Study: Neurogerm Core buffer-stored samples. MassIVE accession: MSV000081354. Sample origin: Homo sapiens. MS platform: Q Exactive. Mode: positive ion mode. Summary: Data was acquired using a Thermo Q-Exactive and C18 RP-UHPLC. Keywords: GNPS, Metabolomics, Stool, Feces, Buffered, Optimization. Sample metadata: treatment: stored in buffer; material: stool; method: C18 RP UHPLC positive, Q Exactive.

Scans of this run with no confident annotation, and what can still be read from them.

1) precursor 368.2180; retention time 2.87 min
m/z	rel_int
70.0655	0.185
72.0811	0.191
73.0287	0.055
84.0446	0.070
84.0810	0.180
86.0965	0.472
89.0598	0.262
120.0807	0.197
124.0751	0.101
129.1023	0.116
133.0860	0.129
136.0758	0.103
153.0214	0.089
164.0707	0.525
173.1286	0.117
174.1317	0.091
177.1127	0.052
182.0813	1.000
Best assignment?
Formula candidates: C18H30N3O5+ 0.63. Top candidate: [M+H]+ of C18H29N3O5. Assuming C18H30N3O5+: assigned ions: 182.0813 C9H12NO3+, 173.1286 C8H17N2O2+, 164.0707 C9H10NO2+, 136.0758 C8H10NO+, 129.1023 C6H13N2O+, 124.0751 C7H10NO+, 120.0807 C8H10N+, 86.0965 C5H12N+, 84.0810 C5H10N+, 84.0446 C4H6NO+, 73.0287 C3H5O2+, 72.0811 C4H10N+, 70.0655 C4H8N+. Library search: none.

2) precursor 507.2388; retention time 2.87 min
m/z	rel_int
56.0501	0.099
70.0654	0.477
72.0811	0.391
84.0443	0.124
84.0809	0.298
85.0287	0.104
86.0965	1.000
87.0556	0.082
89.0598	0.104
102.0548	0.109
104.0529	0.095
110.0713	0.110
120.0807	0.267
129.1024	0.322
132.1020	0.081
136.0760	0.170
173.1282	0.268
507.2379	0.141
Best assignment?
Fragments with one fitting formula: 173.1282 C8H17N2O2+, 136.0760 C8H10NO+, 132.1020 C6H14NO2+, 129.1024 C6H13N2O+, 120.0807 C8H10N+, 110.0713 C5H8N3+, 102.0548 C4H8NO2+, 89.0598 C4H9O2+, 87.0556 C3H7N2O+, 86.0965 C5H12N+, 85.0287 C4H5O2+, 84.0809 C5H10N+, 84.0443 C4H6NO+, 72.0811 C4H10N+, 70.0654 C4H8N+, 56.0501 C3H6N+. Formula candidates: C31H31N4O3+ 0.20. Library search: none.

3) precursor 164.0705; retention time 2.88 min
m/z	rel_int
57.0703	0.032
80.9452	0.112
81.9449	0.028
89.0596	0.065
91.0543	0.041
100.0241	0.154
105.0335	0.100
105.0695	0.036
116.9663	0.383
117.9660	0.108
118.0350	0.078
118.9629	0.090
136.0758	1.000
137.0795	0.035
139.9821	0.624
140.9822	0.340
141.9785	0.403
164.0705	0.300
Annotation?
Ion formula C9H10NO2+; adduct and structure open. Another ion of the same compound would help confirm this. Much of the strong signal is not assigned to this ion.

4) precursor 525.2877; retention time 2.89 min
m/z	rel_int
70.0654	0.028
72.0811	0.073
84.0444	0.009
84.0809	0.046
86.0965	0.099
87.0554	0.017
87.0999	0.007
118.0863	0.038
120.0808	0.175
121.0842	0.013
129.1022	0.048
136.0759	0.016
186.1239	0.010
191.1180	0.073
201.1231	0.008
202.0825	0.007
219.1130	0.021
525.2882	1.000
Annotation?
Fragments with one fitting formula: 136.0759 C8H10NO+, 129.1022 C6H13N2O+, 120.0808 C8H10N+, 118.0863 C5H12NO2+, 87.0554 C3H7N2O+, 86.0965 C5H12N+, 84.0809 C5H10N+, 84.0444 C4H6NO+, 72.0811 C4H10N+, 70.0654 C4H8N+. Formula: undetermined. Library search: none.

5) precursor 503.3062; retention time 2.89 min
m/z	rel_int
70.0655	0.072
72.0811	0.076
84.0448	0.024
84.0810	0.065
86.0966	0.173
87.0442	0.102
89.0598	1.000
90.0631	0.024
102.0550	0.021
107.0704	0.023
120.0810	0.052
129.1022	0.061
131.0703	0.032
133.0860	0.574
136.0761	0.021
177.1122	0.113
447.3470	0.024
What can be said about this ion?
Fragments with one fitting formula: 133.0860 C6H13O3+, 129.1022 C6H13N2O+, 120.0810 C8H10N+, 89.0598 C4H9O2+, 87.0442 C4H7O2+, 86.0966 C5H12N+, 84.0810 C5H10N+, 72.0811 C4H10N+, 70.0655 C4H8N+. Formula: undetermined. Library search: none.

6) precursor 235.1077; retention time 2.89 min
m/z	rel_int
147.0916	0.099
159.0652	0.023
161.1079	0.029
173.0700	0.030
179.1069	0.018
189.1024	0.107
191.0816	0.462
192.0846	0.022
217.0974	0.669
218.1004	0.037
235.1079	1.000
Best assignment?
Tentatively 4-(2-hydroxyethyl)-6,7-dimethyl-1H-quinoxaline-2,3-dione, Cc1cc2[nH]c(=O)c(=O)n(CCO)c2cc1C (C12H14N2O3, [M+H]+). (p = 0.56).
Assigned peaks: m/z 147.0916 C9H11N2+ (loss of C3H4O3); m/z 161.1079 C10H13N2+ (loss of C2H2O3); m/z 173.0700 C10H9N2O+ (loss of C2H6O2); m/z 189.1024 C11H13N2O+ (loss of CH2O2); m/z 191.0816 C10H11N2O2+ (loss of C2H4O); m/z 217.0974 C12H13N2O2+ (loss of H2O); m/z 235.1079 C12H15N2O3+ precursor
Chance of each structure for C12H14N2O3 [M+H]+: 4-(2-hydroxyethyl)-6,7-dimethyl-1H-quinoxaline-2,3-dione, Cc1cc2[nH]c(=O)c(=O)n(CCO)c2cc1C, p=56%; other, p=44%

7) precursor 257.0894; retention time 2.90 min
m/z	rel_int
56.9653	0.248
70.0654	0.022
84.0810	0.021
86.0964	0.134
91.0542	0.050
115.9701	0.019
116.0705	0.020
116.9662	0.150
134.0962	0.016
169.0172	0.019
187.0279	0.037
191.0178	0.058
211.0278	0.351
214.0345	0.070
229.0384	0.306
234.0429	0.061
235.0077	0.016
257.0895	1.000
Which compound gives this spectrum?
Ion formula C12H14N2NaO3+; adduct and structure open. Another ion of the same compound would help confirm this.

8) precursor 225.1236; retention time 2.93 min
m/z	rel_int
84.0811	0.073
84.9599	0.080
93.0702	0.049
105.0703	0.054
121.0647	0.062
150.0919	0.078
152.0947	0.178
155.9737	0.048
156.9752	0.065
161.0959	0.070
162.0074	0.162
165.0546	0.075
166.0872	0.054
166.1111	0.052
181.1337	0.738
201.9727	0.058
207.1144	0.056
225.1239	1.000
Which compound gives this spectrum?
Ion formula probably C11H17N2O3+. (p = 0.53).
Assigned peaks: m/z 84.0811 C5H10N+; m/z 93.0702 C7H9+; m/z 105.0703 C8H9+; m/z 121.0647 C8H9O+; m/z 150.0919 C9H12NO+ (loss of C2H5NO2); m/z 152.0947 C8H12N2O+•; m/z 165.0546 C9H9O3+ (loss of C2H8N2); m/z 166.0872 C9H12NO2+ (loss of C2H5NO); m/z 181.1337 C10H17N2O+ (loss of CO2); m/z 225.1239 C11H17N2O3+ precursor

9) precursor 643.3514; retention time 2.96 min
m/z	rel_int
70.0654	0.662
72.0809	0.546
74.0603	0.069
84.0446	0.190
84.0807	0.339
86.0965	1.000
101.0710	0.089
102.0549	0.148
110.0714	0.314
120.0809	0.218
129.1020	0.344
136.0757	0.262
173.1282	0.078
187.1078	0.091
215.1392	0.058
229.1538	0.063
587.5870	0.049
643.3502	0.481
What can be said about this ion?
Fragments with one fitting formula: 173.1282 C8H17N2O2+, 136.0757 C8H10NO+, 129.1020 C6H13N2O+, 120.0809 C8H10N+, 110.0714 C5H8N3+, 102.0549 C4H8NO2+, 101.0710 C4H9N2O+, 86.0965 C5H12N+, 84.0807 C5H10N+, 84.0446 C4H6NO+, 74.0603 C3H8NO+, 72.0809 C4H10N+, 70.0654 C4H8N+. Formula candidates: C34H51N4O6S+ 0.10. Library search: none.

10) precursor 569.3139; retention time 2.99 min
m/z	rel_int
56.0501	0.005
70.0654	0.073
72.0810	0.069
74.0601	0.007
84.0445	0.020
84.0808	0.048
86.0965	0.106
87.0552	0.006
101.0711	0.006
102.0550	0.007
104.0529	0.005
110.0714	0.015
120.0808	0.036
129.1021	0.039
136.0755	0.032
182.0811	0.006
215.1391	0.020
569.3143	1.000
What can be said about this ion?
Fragments with one fitting formula: 136.0755 C8H10NO+, 129.1021 C6H13N2O+, 120.0808 C8H10N+, 110.0714 C5H8N3+, 102.0550 C4H8NO2+, 101.0711 C4H9N2O+, 87.0552 C3H7N2O+, 86.0965 C5H12N+, 84.0808 C5H10N+, 84.0445 C4H6NO+, 74.0601 C3H8NO+, 72.0810 C4H10N+, 70.0654 C4H8N+. Formula: undetermined. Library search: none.

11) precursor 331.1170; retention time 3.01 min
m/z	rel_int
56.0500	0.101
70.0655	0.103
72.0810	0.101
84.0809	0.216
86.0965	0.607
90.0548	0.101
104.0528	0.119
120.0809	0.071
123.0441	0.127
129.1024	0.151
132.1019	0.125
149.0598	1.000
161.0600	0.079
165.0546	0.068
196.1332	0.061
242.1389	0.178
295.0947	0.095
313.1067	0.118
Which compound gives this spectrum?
Neutral losses: H2O to 313.1067. Fragments with one fitting formula: 132.1019 C6H14NO2+, 129.1024 C6H13N2O+, 123.0441 C7H7O2+, 120.0809 C8H10N+, 90.0548 C3H8NO2+, 86.0965 C5H12N+, 84.0809 C5H10N+, 72.0810 C4H10N+, 70.0655 C4H8N+, 56.0500 C3H6N+. Formula: undetermined. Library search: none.

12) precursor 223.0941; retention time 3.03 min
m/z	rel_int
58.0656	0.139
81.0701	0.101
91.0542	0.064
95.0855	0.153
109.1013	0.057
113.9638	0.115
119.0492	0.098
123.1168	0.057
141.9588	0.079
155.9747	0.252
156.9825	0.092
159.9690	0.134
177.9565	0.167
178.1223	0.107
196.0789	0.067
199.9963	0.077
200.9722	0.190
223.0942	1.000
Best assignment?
Ion formula C10H16NaO4+; adduct and structure open. Another ion of the same compound would help confirm this.

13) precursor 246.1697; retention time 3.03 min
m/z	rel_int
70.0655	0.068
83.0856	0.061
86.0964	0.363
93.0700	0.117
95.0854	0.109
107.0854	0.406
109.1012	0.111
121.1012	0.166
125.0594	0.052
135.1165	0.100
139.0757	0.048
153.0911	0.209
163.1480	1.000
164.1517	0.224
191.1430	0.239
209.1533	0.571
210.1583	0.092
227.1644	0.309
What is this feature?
Ion formula C12H24NO4+; adduct and structure open.

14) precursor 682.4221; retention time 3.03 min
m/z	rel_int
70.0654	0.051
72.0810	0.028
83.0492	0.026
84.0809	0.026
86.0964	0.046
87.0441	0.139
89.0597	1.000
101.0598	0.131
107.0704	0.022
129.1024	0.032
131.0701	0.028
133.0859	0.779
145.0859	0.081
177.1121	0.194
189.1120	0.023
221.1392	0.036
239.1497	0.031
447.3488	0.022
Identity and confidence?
Likely formula C29H60O16 ([M+NH4]+, ion C29H64NO16+). (p = 0.78).
Assigned peaks: m/z 87.0441 C4H7O2+; m/z 89.0597 C4H9O2+; m/z 101.0598 C5H9O2+; m/z 133.0859 C6H13O3+; m/z 145.0859 C7H13O3+; m/z 177.1121 C8H17O4+
Chance of each structure for C29H60O16 [M+NH4]+: OCCOCCOCCOCCOCCOCCOCCOCC(O)COCCOCCOCCOCCOCCOCCO (in silico), p=9%; COC(O)COCCOCCOCCOCCOCCOCCOCCOCCOCCOCCOCCOCCOCCO, p=5%; OCCOCCOCCOCCOCCOCCOCC(O)CC(O)COCCOCCOCCOCCOCCOCCO (in silico), p=3%; other, p=83%

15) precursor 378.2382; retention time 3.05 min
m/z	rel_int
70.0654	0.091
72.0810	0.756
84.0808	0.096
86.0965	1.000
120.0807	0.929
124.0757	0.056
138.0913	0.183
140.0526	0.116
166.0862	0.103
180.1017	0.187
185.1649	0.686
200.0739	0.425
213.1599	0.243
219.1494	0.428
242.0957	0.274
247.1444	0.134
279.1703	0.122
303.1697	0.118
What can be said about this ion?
[M+H]+ of C20H31N3O4; a weak lead is Val-Ile-Phe, CCC(C)C(NC(=O)C(N)C(C)C)C(=O)NC(Cc1ccccc1)C(=O)O or something close to it. Likely class: Polypeptides. (p = 0.52).
Assigned peaks: m/z 70.0654 C4H8N+; m/z 72.0810 C4H10N+; m/z 84.0808 C5H10N+; m/z 86.0965 C5H12N+; m/z 120.0807 C8H10N+; m/z 124.0757 C7H10NO+; m/z 138.0913 C8H12NO+; m/z 166.0862 C9H12NO2+; m/z 180.1017 C10H14NO2+; m/z 185.1649 C10H21N2O+; m/z 213.1599 C11H21N2O2+; m/z 219.1494 C13H19N2O+; m/z 247.1444 C14H19N2O2+; m/z 279.1703 C15H23N2O3+ (loss of C5H9NO); m/z 303.1697 C17H23N2O3+ (loss of C3H9NO)
Chance of each structure for C20H31N3O4 [M+H]+: Val-Leu-Phe, CC(C)CC(NC(=O)C(N)C(C)C)C(=O)NC(Cc1ccccc1)C(=O)O, p=19%; Val-Ile-Phe, CCC(C)C(NC(=O)C(N)C(C)C)C(=O)NC(Cc1ccccc1)C(=O)O, p=8%; other, p=73%

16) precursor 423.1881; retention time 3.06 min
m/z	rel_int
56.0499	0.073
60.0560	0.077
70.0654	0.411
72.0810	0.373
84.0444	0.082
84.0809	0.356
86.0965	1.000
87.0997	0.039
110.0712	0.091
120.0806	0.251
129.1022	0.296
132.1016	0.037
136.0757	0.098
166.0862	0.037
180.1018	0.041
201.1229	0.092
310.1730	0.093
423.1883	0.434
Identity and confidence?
Ion formula probably C22H28N2NaO5+. Another ion of the same compound would help confirm this. (p = 0.66).
Assigned peaks: m/z 56.0499 C3H6N+; m/z 70.0654 C4H8N+; m/z 72.0810 C4H10N+; m/z 84.0444 C4H6NO+; m/z 84.0809 C5H10N+; m/z 86.0965 C5H12N+; m/z 120.0806 C8H10N+; m/z 129.1022 C6H13N2O+; m/z 136.0757 C8H10NO+; m/z 180.1018 C10H14NO2+; m/z 201.1229 C9H17N2O3+; m/z 423.1883 C22H28N2NaO5+ precursor

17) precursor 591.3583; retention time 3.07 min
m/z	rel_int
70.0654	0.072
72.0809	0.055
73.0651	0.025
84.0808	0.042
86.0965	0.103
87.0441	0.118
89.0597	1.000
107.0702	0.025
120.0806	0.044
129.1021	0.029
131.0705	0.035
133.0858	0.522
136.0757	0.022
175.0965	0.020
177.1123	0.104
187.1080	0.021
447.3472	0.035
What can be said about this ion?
Fragments with one fitting formula: 133.0858 C6H13O3+, 89.0597 C4H9O2+, 87.0441 C4H7O2+, 86.0965 C5H12N+, 72.0809 C4H10N+, 70.0654 C4H8N+. Formula: undetermined. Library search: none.

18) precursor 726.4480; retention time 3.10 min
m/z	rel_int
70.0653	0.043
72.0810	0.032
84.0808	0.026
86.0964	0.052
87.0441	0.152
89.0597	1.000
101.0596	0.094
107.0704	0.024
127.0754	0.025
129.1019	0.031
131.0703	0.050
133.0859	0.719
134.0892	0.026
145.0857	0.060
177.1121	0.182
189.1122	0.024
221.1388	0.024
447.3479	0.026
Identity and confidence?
Likely formula C31H64O17 ([M+NH4]+, ion C31H68NO17+). Likely class: Glycerolipids. (p = 0.81).
Assigned peaks: m/z 87.0441 C4H7O2+; m/z 89.0597 C4H9O2+; m/z 101.0596 C5H9O2+; m/z 131.0703 C6H11O3+; m/z 133.0859 C6H13O3+; m/z 145.0857 C7H13O3+; m/z 177.1121 C8H17O4+
Chance of each structure for C31H64O17 [M+NH4]+: OCCOCCOCCOCCOCCOCCOCCOCC(O)COCCOCCOCCOCCOCCOCCOCCO (in silico), p=7%; OCCOCCOCCOCCOCCOCCOCCOCCOCC(O)COCCOCCOCCOCCOCCOCCO (in silico), p=3%; other, p=90%

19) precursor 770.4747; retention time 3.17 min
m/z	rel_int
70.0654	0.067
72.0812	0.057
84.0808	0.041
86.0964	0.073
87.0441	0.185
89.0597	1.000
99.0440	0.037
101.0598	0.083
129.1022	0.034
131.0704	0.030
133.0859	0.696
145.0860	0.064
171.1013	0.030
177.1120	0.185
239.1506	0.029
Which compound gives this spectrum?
Likely formula C33H68O18 ([M+NH4]+, ion C33H72NO18+). (p = 0.90).
Assigned peaks: m/z 87.0441 C4H7O2+; m/z 89.0597 C4H9O2+; m/z 101.0598 C5H9O2+; m/z 133.0859 C6H13O3+; m/z 145.0860 C7H13O3+; m/z 177.1120 C8H17O4+
Chance of each structure for C33H68O18 [M+NH4]+: OCCOCCOCCOCCOCCOCC(COCCOCCOCCOCCOCCO)OCCOCCOCCOCCOCCO, p=13%; other, p=87%

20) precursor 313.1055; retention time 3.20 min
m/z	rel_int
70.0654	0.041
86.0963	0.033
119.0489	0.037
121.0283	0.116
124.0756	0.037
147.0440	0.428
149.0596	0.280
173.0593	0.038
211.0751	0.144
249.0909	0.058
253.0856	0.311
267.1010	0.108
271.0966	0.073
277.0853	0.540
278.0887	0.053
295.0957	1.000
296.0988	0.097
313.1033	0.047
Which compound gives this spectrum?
Likely formula C18H16O5 ([M+H]+, ion C18H17O5+). (p = 0.86).
Assigned peaks: m/z 121.0283 C7H5O2+; m/z 147.0440 C9H7O2+; m/z 149.0596 C9H9O2+; m/z 211.0751 C14H11O2+; m/z 249.0909 C17H13O2+ (loss of CH2O2 + H2O); m/z 253.0856 C16H13O3+ (loss of C2H4O2); m/z 267.1010 C17H15O3+ (loss of CH2O2); m/z 271.0966 C16H15O4+ (loss of C2H2O); m/z 277.0853 C18H13O3+ (loss of 2 H2O); m/z 295.0957 C18H15O4+ (loss of H2O); m/z 313.1033 C18H17O5+ precursor

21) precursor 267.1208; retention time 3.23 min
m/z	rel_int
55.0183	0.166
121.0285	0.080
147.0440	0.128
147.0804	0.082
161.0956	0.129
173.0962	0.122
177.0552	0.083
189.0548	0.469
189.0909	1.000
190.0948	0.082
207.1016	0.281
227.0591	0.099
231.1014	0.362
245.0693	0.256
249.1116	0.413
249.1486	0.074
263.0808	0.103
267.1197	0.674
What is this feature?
Neutral losses: H2O to 249.1116. Fragments with one fitting formula: 55.0183 C3H3O+. Formula: undetermined. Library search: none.

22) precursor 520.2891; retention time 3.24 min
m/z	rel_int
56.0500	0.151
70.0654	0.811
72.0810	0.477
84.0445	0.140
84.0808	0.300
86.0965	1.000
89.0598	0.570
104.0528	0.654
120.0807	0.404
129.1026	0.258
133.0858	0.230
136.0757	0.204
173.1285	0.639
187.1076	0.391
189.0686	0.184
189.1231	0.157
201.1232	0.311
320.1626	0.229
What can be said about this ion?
Fragments with one fitting formula: 173.1285 C8H17N2O2+, 136.0757 C8H10NO+, 133.0858 C6H13O3+, 129.1026 C6H13N2O+, 120.0807 C8H10N+, 89.0598 C4H9O2+, 86.0965 C5H12N+, 84.0808 C5H10N+, 84.0445 C4H6NO+, 72.0810 C4H10N+, 70.0654 C4H8N+, 56.0500 C3H6N+. Formula: undetermined. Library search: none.

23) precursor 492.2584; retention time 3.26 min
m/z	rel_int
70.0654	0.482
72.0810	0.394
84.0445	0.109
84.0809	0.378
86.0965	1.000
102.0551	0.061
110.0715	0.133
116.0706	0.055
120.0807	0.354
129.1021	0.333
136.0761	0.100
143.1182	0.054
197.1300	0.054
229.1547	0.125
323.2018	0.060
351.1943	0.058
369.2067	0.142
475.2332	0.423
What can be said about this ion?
Ion formula C26H38NO8+; adduct and structure open. A better scan would help confirm this. (p = 0.96).
Assigned peaks: m/z 351.1943 C23H27O3+; m/z 369.2067 C23H29O4+; m/z 475.2332 C26H35O8+ (loss of NH3)

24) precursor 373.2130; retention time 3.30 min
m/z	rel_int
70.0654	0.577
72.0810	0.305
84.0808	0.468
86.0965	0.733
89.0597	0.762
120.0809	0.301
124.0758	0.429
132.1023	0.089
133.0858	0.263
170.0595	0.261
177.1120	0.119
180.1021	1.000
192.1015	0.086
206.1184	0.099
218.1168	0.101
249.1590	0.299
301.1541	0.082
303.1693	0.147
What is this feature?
Fragments with one fitting formula: 133.0858 C6H13O3+, 132.1023 C6H14NO2+, 124.0758 C7H10NO+, 120.0809 C8H10N+, 89.0597 C4H9O2+, 86.0965 C5H12N+, 84.0808 C5H10N+, 72.0810 C4H10N+, 70.0654 C4H8N+. Formula: undetermined. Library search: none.

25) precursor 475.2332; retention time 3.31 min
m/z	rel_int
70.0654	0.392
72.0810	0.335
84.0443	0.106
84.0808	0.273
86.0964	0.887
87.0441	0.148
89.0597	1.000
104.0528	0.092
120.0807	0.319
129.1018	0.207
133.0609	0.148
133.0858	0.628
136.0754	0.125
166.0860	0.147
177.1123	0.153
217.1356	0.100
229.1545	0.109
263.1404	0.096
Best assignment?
Fragments with one fitting formula: 136.0754 C8H10NO+, 133.0858 C6H13O3+, 120.0807 C8H10N+, 89.0597 C4H9O2+, 87.0441 C4H7O2+, 86.0964 C5H12N+, 84.0808 C5H10N+, 84.0443 C4H6NO+, 72.0810 C4H10N+, 70.0654 C4H8N+. Formula: undetermined. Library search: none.
